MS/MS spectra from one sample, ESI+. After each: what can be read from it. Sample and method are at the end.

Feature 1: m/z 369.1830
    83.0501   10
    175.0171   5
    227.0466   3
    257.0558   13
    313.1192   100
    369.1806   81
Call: Mass differences fit C4H8 to 313.1192. Main product ions: 313.1192 C17H17N2O4+, 257.0558 C13H9N2O4+. Ion formula probably C21H25N2O4+. Retention time: 0.8 min.

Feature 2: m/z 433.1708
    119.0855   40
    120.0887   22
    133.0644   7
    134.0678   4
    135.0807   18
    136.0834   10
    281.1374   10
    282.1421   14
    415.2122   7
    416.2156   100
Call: Small ions: 135.0807 C9H11O+, 119.0855 C9H11+. No confident formula. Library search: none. Retention time: 0.9 min.

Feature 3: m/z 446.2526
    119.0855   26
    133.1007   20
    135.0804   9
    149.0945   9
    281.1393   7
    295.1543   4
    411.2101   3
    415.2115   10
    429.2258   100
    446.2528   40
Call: Mass differences fit NH3 to 429.2258. Small ions: 133.1007 C10H13+, 119.0855 C9H11+. Candidate ion formulas, none certain: C25H36NO6+ (79% of fragment height). If right, neutral C25H32O6, [M+NH4]+. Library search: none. Retention time: 0.9 min.

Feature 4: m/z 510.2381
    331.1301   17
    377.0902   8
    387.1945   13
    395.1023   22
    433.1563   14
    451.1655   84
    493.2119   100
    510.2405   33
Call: Mass differences fit NH3 to 493.2119, C3H9N to 451.1655. C22H42NO8P2+; most likely C22H38O8P2 as [M+NH4]+. No structure assigned. This scan alone may not settle the call. Retention time: 0.9 min.

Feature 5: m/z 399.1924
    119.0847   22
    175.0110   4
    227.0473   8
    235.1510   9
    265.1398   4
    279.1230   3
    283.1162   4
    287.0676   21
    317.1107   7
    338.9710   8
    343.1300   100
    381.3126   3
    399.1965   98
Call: Mass differences fit C4H8 to 343.1300. Small ions: 119.0847 C9H11+. No confident formula. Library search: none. Retention time: 0.9 min.

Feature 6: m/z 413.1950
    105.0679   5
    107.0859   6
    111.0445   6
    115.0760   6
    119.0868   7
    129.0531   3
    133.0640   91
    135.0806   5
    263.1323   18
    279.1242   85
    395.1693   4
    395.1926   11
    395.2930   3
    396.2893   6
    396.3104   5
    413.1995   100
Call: Small ions: 115.0760 C6H11O2+, 111.0445 C6H7O2+, 107.0859 C8H11+. No confident formula. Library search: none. Retention time: 0.8 min.

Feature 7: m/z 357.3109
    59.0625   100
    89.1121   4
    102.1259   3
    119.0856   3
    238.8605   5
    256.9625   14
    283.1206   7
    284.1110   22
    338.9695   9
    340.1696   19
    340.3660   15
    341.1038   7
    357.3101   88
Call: Ion formula probably C20H41N2O3+. Another ion of the same compound would help confirm this. Retention time: 1.0 min.

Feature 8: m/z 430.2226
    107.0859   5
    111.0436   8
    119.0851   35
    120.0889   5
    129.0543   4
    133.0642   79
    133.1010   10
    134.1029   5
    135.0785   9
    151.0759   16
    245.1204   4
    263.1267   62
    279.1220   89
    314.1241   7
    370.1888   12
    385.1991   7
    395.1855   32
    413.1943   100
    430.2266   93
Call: Mass differences fit NH3 to 413.1943, H2O + NH3 to 395.1855. Small ions: 151.0759 C9H11O2+, 133.1010 C10H13+, 119.0851 C9H11+. No confident formula. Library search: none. Retention time: 0.8 min.

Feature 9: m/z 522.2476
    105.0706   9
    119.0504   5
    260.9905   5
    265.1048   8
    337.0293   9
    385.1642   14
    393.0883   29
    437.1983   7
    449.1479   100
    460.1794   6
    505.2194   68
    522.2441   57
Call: Mass differences fit NH3 to 505.2194. Small ions: 105.0706 C8H9+. No confident formula. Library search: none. Retention time: 0.9 min.

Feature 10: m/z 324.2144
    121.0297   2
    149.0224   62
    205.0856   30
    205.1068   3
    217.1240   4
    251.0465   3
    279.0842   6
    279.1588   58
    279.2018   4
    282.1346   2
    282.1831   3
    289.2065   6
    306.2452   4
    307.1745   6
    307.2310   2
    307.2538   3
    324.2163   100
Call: Ion formula probably C18H30NO4+. This scan alone may not settle the call. Retention time: 0.9 min.

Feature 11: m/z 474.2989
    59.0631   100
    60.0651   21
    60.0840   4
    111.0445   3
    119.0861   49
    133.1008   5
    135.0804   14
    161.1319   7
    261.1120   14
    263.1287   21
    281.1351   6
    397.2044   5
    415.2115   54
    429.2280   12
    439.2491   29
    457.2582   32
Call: Small ions: 161.1319 C12H17+, 133.1008 C10H13+, 119.0861 C9H11+. No confident formula. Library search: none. Retention time: 0.8 min.

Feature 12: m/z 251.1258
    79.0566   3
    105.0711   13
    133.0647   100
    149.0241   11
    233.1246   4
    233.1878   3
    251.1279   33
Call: Candidate ion formulas, none certain: C14H19O4+ (49% of fragment height). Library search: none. Retention time: 0.9 min.

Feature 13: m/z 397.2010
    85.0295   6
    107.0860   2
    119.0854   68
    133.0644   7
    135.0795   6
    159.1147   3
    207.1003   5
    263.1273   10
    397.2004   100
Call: Fragments: 263.1273 C15H19O4+, 207.1003 C12H15O3+, 135.0795 C9H11O+, 133.0644 C9H9O+, 119.0854 C9H11+. Composition C24H29O5+; not identified further. Retention time: 0.9 min.
Candidates for C24H30O6 [M+H-H2O]+, with the chance of each: Dimethyldibenzylidene sorbitol, Cc1ccc(C2OC3COC(c4ccc(C)c(C)c4)OC3C(C(O)CO)O2)cc1C (0.21); Cc1ccc(C)c(C2OC3COC(c4cc(C)ccc4C)OC3C(C(O)CO)O2)c1 (0.04); other (0.75)

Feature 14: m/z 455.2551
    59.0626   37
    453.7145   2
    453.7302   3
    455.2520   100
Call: Ion formula probably C26H35N2O5+. Another ion of the same compound would help confirm this. Retention time: 0.9 min.

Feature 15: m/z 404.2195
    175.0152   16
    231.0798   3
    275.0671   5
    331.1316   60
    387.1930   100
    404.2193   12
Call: Reads as metal adduct ion. Retention time: 0.8 min.

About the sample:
Organism or sample type: Mus musculus
Study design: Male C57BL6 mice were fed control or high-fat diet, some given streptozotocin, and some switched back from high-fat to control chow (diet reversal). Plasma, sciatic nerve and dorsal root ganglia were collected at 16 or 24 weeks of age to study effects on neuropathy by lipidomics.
Material: sciatic nerve
Time: 24 weeks of age
Strain: C57BL/6
Treatment: high-fat diet, diet reversed to control
Study: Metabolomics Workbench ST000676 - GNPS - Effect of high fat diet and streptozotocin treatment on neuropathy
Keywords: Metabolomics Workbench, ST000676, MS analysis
